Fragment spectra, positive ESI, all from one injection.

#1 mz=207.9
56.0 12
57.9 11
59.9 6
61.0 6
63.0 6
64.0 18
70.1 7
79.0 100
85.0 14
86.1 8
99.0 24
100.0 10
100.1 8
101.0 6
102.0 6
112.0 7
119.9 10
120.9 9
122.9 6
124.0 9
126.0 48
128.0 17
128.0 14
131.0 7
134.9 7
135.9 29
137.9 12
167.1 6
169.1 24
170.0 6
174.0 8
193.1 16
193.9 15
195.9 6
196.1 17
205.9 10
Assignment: Likely inorganic or metal-containing ion. Estimated probability 0.80. RT = 31.0 min

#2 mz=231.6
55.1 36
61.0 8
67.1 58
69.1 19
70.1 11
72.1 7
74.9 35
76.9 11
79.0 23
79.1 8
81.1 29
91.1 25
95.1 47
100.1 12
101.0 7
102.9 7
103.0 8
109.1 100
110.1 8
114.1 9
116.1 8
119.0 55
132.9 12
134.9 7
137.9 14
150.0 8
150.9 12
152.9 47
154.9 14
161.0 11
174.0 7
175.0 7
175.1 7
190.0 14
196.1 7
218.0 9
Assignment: Likely inorganic or metal-containing ion. This scan alone may not settle the call. Estimated probability 0.78. RT = 31.0 min

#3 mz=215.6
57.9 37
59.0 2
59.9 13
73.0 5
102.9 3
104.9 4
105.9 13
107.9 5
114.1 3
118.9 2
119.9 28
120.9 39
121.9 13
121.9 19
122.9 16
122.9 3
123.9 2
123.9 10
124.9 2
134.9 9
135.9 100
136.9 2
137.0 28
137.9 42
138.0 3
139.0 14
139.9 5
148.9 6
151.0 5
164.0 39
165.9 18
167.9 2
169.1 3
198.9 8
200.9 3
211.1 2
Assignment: Likely inorganic or metal-containing ion. Estimated probability 0.80. RT = 31.0 min

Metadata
Sample origin: Brachypodium distachyon
Acquired on: TripleTOF 6600
Preparation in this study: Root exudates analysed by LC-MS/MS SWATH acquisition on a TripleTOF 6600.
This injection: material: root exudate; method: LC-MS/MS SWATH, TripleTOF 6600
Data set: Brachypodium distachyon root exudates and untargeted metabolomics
Tags: Untargeted metabolomics
Accession: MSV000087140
